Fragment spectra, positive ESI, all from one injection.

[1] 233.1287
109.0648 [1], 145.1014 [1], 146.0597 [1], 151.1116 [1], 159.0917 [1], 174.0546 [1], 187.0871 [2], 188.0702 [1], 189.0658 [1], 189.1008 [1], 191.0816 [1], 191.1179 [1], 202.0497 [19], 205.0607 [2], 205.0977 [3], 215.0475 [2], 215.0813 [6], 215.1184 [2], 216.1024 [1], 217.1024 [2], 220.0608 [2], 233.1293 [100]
Composition C13H17N2O2+; not identified further. A better scan would help confirm this. Eluted at 2.6 min.

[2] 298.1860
87.0442 [100] (C4H7O2+), 89.0598 [4], 103.0390 [3], 116.0704 [5], 133.0855 [3], 151.0754 [3], 152.0706 [3], 155.0810 [2], 209.1293 [5], 220.1324 [3], 221.1178 [3], 234.1112 [3], 235.1093 [14], 239.0942 [3], 245.1177 [3], 253.1189 [11], 263.0901 [4], 263.1268 [3], 280.1343 [4], 280.1639 [5], 281.1019 [6], 281.1580 [4]
C12H28NO7+; most likely C12H24O7 as [M+NH4]+. No structure assigned. A better scan would help confirm this. Confidence 0.93. Eluted at 3.8 min.

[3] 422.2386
83.0492 [100] (C5H7O+), 87.0441 [13] (C4H7O2+), 95.0855 [9] (C7H11+), 101.0597 [82] (C5H9O2+), 107.0853 [11] (C8H11+), 109.0649 [9] (C7H9O+), 109.1013 [10] (C8H13+), 119.0853 [8] (C9H11+), 169.0861 [17] (C9H13O3+), 183.1014 [13] (C10H15O3+), 187.0961 [11] (C9H15O4+), 201.1116 [14] (C10H17O4+), 327.1955 [10], 341.1741 [11], 341.2113 [12], 359.1855 [15], 369.1683 [10], 369.2065 [17], 387.1787 [28], 387.2179 [24], 405.1869 [29], 405.2302 [11]
C19H36NO9+; most likely C19H32O9 as [M+NH4]+. No structure assigned. Confidence 0.70. Eluted at 8.2 min.

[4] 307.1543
81.0700 [8] (C6H9+), 93.0699 [7] (C7H9+), 95.0855 [8] (C7H11+), 105.0699 [8] (C8H9+), 107.0855 [10] (C8H11+), 109.0648 [10] (C7H9O+ loss of C10H14O4), 109.1012 [9] (C8H13+ loss of C9H10O5), 119.0855 [8] (C9H11+ loss of C8H12O5), 121.1012 [7], 133.1013 [7] (C10H13+ loss of C7H10O5), 135.0803 [7], 145.1013 [7] (C11H13+ loss of C6H10O5), 163.1119 [7] (C11H15O+ loss of C6H8O4), 205.0858 [9] (C12H13O3+ loss of C5H10O2), 229.1225 [38] (C15H17O2+ loss of C2H6O3), 233.0810 [15] (C13H13O4+ loss of C4H10O), 247.1329 [8] (C15H19O3+ loss of C2H4O2), 261.1491 [16] (C16H21O3+ loss of CH2O2), 261.2214 [9], 289.1810 [12], 289.2167 [52], 307.1546 [100] (C17H23O5+ (precursor))
C17H23O5+; most likely C17H22O5 as [M+H]+. No structure assigned. Confidence 0.80. Eluted at 8.9 min.

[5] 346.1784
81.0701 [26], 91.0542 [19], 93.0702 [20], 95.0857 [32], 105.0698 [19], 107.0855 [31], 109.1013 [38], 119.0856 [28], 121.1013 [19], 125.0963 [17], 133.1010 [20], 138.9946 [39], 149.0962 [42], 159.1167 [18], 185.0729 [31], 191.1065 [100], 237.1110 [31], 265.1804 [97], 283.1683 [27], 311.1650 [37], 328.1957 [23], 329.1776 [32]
Fragments with one fitting formula: 159.1167 C12H15+, 149.0962 C10H13O+, 133.1010 C10H13+, 125.0963 C8H13O+, 119.0856 C9H11+, 109.1013 C8H13+, 107.0855 C8H11+, 105.0698 C8H9+, 95.0857 C7H11+, 93.0702 C7H9+, 91.0542 C7H7+, 81.0701 C6H9+. Formula: undetermined. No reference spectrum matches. Eluted at 9.7 min.

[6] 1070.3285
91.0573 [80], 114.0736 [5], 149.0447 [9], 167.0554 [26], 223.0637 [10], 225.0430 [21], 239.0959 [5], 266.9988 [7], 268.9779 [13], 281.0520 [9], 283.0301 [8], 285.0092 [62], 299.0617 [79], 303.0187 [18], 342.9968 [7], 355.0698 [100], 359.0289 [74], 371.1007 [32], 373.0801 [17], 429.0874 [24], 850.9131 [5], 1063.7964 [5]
Likely siloxane background ion. Confidence 0.95. Eluted at 11.5 min.

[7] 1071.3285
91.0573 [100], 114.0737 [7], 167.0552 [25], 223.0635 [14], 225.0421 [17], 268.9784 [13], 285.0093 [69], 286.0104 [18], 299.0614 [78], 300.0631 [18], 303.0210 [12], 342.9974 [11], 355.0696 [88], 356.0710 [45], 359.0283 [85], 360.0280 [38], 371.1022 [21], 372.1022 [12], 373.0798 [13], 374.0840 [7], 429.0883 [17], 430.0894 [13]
Likely siloxane background ion. Confidence 0.95. Eluted at 12.2 min.

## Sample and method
Source given for the study: intertidal stromatolite eubacteria ensemble
Instrument: Q Exactive
Sample: method: C18 reverse phase, positive ESI, Q Exactive; material: pool water (dissolved organic matter); site: S5; setting: stromatolite barrage pool
Dataset: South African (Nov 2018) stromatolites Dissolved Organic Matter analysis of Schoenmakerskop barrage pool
